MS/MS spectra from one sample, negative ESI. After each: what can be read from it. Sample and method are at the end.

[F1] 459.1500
73.0297   19; 85.0287   74 (C4H5O2-); 87.0094   20; 103.0036   26; 113.0249   103 (C5H5O3-); 137.0977   22; 138.0994   23; 151.1134   68 (C10H15O-); 175.0239   38; 193.0350   92 (C6H9O7-); 195.1404   59 (C12H19O2-); 239.1288   999 (C13H19O4-); 240.1246   18; 240.1328   135; 265.1070   23; 283.1187   642 (C14H19O6-); 284.1238   130; 285.1266   27
-> Best ion formula, uncertain: C20H27O12-. This scan alone may not settle the call. (p = 0.77). RT 3.9 min. Energy setting: 15.

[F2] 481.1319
74.0257   43; 147.0426   86 (C7H8NaO2-); 163.0811   43; 175.0248   42 (C6H7O6-); 187.0752   26; 191.0690   66 (C9H12NaO3-); 203.0702   48; 205.0841   25; 261.1120   354; 261.1563   25; 262.1106   39; 305.1005   999 (C14H18NaO6-); 305.7057   24; 306.1032   124; 345.1531   50; 346.1613   24; 436.1510   23; 481.1328   227 (C20H26NaO12- precursor)
-> Best ion formula, uncertain: C20H26NaO12-. Another ion of the same compound would help confirm this. (p = 0.77). RT 3.9 min. Energy setting: 15.

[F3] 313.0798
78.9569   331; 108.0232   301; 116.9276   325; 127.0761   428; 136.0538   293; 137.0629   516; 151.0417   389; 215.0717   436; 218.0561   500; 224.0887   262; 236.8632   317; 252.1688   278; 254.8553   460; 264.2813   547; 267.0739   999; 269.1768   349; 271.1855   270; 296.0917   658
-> Best ion formula, uncertain: C14H14N2NaO5-. Another ion of the same compound would help confirm this. RT 3.9 min. Energy setting: 15.

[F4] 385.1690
57.9322   26; 85.0275   48; 96.0622   35; 96.9605   214 (HO4S-); 125.8640   34; 160.8857   24; 193.0838   25; 209.1003   25 (C12H17OS-); 211.1340   41 (C12H19O3-); 213.1516   68 (C12H21O3-); 219.9234   23; 241.9943   29; 294.7984   35; 296.0723   29; 296.6857   28; 326.1221   30; 367.0488   28; 385.1683   999 (C19H29O6S- precursor)
-> C19H29O6S-; most likely C19H30O6S as [M-H]-. No structure assigned. Class: Steroids and steroid derivatives. This scan alone may not settle the call. (p = 0.90). RT 3.9 min. Energy setting: 15.
Chance of each structure for C19H30O6S [M-H]-: CC12CCC(OS(=O)(=O)O)CC1=CCC1C2CCC2(C)C(O)C(O)CC12 (0.09); CC12CCC3C(CCC4C(O)C(OS(=O)(=O)O)CCC43C)C1CCC2=O (0.07); 11-beta-Hydroxyandrosterone-3-sulfate, CC12CC(O)C3C(CCC4CC(OS(=O)(=O)O)CCC43C)C1CCC2=O (0.07); CC12CCC(O)CC1=CC(O)C1C2CCC2(C)C(OS(=O)(=O)O)CCC12 (0.03); other (0.74)

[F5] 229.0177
114.0084   31; 134.0376   999; 135.0395   175; 145.0661   24; 148.0379   26; 149.0607   558 (C9H9O2- (loss of SO3)); 150.0647   129; 158.0422   41; 159.0401   19; 161.0244   37; 169.1245   28; 171.0462   41; 171.0948   61; 183.1029   24; 185.0625   31; 188.0465   31; 194.0164   20; 216.0567   70
-> C9H9O5S-; most likely C9H10O5S as [M-H]-. No structure assigned. This scan alone may not settle the call. (p = 0.90). RT 3.9 min. Energy setting: 15.
Chance of each structure for C9H10O5S [M-H]-: CC=Cc1cc(O)cc(OS(=O)(=O)O)c1 (in silico) (0.13); other (0.87)

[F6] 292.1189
84.0223   117; 103.0545   134 (C8H7-); 134.0368   105; 150.1479   95; 161.0264   173; 164.0682   131; 164.0736   260; 165.0750   85; 167.1873   88; 180.9262   90; 183.1420   141; 189.0201   999; 190.0267   639; 201.0190   131; 248.1614   132; 249.1116   90 (C14H17O4- (loss of HNCO)); 251.0955   112; 262.0812   83
-> Best ion formula, uncertain: C15H18NO5-. This scan alone may not settle the call. (p = 0.79). RT 3.9 min. Energy setting: 15.

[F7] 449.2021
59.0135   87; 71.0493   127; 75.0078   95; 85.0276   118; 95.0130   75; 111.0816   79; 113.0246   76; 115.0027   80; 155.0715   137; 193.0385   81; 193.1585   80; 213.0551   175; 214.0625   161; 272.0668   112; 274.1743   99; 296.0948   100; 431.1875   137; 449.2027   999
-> Best ion formula, uncertain: C20H33O11-. The call may need more than this one scan. RT 4.0 min. Energy setting: 15.

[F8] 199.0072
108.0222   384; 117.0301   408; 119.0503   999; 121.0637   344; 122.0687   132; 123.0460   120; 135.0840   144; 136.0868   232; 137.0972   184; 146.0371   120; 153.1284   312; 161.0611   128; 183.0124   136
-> Best ion formula, uncertain: C8H7O4S-. This scan alone may not settle the call. Much of the strong signal is not assigned to this ion. RT 4.0 min. Energy setting: 15.

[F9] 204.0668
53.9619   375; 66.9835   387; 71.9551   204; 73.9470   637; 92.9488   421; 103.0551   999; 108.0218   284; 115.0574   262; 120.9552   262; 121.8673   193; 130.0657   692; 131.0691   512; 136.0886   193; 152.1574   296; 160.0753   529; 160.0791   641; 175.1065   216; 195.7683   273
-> Best ion formula, uncertain: C11H10NO3-. Much of the strong signal is not assigned to this ion. RT 4.0 min. Energy setting: 15.

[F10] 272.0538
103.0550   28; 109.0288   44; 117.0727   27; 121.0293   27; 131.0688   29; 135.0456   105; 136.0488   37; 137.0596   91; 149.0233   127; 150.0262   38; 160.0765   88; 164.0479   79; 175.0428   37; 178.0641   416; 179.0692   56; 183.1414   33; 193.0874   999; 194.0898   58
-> Best ion formula, uncertain: C12H11NNaO5-. Another ion of the same compound would help confirm this. Much of the strong signal is not assigned to this ion. RT 4.0 min. Energy setting: 15.

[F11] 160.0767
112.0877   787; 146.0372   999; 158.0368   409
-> Best ion formula, uncertain: C10H10NO-. This scan alone may not settle the call. Much of the strong signal is not assigned to this ion. RT 4.0 min. Energy setting: 15.

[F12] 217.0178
122.0373   261; 123.0421   52; 126.9694   10; 127.0293   11; 133.1121   18; 136.0539   11; 137.0610   999 (C8H9O2- (loss of SO3)); 137.9563   26; 138.0645   174; 139.0664   19; 168.9853   10; 171.1021   12; 173.0621   11; 179.0609   11; 193.0836   15; 208.0159   16; 217.0180   60 (C8H9O5S- precursor)
-> C8H9O5S-; most likely C8H10O5S as [M-H]-. No structure assigned. Class: Organic sulfuric acids and derivatives. This scan alone may not settle the call. (p = 0.92). RT 4.1 min. Energy setting: 15.
Chance of each structure for C8H10O5S [M-H]-: (5-ethyl-2-hydroxyphenyl)oxidanesulfonic acid, CCc1ccc(O)c(OS(=O)(=O)O)c1 (0.14); 2-methoxy-4-methylphenol sulfate, COc1cc(C)ccc1OS(=O)(=O)O (0.07); other (0.79)

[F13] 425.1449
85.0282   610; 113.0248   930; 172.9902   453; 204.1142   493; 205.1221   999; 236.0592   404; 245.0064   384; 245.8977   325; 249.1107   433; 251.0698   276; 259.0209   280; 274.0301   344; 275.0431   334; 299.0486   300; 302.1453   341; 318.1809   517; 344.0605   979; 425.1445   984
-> Best ion formula, uncertain: C20H25O10-. This scan alone may not settle the call. Much of the strong signal is not assigned to this ion. RT 4.1 min. Energy setting: 15.

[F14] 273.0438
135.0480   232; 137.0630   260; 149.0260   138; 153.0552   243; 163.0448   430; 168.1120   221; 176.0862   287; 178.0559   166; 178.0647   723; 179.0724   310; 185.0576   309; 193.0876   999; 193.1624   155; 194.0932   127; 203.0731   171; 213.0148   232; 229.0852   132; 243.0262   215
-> Best ion formula, uncertain: C11H13O6S-. RT 4.1 min. Energy setting: 15.

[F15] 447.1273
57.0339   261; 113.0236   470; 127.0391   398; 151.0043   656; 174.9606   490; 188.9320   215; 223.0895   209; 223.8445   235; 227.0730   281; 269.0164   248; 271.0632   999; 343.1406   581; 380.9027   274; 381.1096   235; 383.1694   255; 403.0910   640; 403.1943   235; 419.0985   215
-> Composition C20H24NaO10-; not identified further. Another ion of the same compound would help confirm this. RT 4.1 min. Energy setting: 15.

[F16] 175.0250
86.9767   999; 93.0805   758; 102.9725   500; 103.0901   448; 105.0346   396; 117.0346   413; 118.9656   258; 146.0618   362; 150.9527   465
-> Best ion formula, uncertain: C6H7O6-. This scan alone may not settle the call. Much of the strong signal is not assigned to this ion. RT 4.1 min. Energy setting: 15.

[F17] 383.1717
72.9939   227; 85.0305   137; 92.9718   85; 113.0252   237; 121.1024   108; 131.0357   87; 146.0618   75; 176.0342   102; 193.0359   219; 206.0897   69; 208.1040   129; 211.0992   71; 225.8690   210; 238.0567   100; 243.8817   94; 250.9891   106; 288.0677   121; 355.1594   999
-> Best ion formula, uncertain: C19H27O8-. This scan alone may not settle the call. Much of the strong signal is not assigned to this ion. RT 4.1 min. Energy setting: 15.

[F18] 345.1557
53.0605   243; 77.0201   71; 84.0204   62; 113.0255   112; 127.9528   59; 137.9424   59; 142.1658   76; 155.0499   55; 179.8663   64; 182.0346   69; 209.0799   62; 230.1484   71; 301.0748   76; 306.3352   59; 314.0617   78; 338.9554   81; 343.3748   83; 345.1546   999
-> Best ion formula, uncertain: C16H25O8-. This scan alone may not settle the call. RT 4.2 min. Energy setting: 15.

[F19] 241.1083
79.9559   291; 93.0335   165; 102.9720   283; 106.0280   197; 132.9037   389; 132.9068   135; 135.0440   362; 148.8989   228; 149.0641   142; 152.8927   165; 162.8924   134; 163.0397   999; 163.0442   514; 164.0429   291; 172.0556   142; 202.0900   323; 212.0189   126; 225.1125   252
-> Best ion formula, uncertain: C12H17O5-. Much of the strong signal is not assigned to this ion. RT 4.2 min. Energy setting: 15.

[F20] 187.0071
80.9932   48; 95.0519   166; 96.0548   48; 107.0505   999 (C7H7O- (loss of SO3)); 108.0513   86; 125.0975   556; 143.1059   69; 168.1008   59
-> C7H7O4S-; most likely C7H8O4S as [M-H]-. No structure assigned. This scan alone may not settle the call. (p = 0.90) The spectrum may be mixed. RT 4.2 min. Energy setting: 15.
Chance of each structure for C7H8O4S [M-H]-: (3-methylphenyl) hydrogen sulfate, Cc1cccc(OS(=O)(=O)O)c1 (0.08); p-Cresol sulfate, Cc1ccc(OS(=O)(=O)O)cc1 (0.06); other (0.86)

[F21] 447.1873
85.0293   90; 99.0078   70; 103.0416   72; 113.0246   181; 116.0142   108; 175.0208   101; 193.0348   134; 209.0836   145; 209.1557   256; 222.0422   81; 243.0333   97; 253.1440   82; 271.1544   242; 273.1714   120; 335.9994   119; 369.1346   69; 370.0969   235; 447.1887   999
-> Best ion formula, uncertain: C20H31O11-. RT 4.3 min. Energy setting: 15.

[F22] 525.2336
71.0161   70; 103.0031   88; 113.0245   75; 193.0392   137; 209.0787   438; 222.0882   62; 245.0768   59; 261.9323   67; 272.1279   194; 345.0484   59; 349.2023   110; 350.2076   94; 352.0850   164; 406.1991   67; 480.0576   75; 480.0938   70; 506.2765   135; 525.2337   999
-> Neutral losses: C6H8O6 to 349.2023. No confident formula. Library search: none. RT 4.3 min. Energy setting: 15.

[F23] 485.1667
85.0299   322 (C4H5O2-); 113.0241   373 (C5H5O3-); 152.0109   199; 166.0273   151; 167.0353   661 (C8H7O4-); 180.0428   580; 182.0575   199; 201.0913   149 (C13H13O2-); 218.0948   740; 219.1002   180; 233.1183   679 (C14H17O3-); 234.0900   179; 235.0982   999 (C13H15O4-); 250.1215   737; 265.1453   477 (C15H21O4-); 277.1082   215 (C15H17O5-); 309.1341   637 (C16H21O6-); 485.1651   822 (C22H29O12- precursor)
-> C22H29O12-; most likely C22H30O12 as [M-H]-. No structure assigned. (p = 0.80). RT 4.3 min. Energy setting: 15.

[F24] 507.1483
234.0910   255; 237.1249   61 (C15H18NaO-); 257.0782   179 (C13H14NaO4-); 274.0822   54; 300.0609   156; 300.0694   64; 301.0700   798; 302.0724   201; 315.0844   90 (C15H16NaO6-); 316.0934   999; 316.8328   71; 317.0916   83; 317.0990   96; 318.0992   55; 331.1159   959 (C16H20NaO6-); 332.1194   185; 333.2038   61; 507.1476   945 (C22H28NaO12- precursor)
-> C22H28NaO12-; most likely C22H30O12 as [M+Na-2H]-. No structure assigned. Another ion of the same compound would help confirm this. (p = 0.75). RT 4.4 min. Energy setting: 15.

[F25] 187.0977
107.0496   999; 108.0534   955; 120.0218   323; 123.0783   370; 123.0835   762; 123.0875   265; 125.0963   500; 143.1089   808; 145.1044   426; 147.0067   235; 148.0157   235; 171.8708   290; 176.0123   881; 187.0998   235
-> C9H15O4-; most likely C9H16O4 as [M-H]-. No structure assigned. Much of the strong signal is not assigned to this ion. RT 4.4 min. Energy setting: 15.

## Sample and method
Acquired on: Waters SYNAPT G2-S
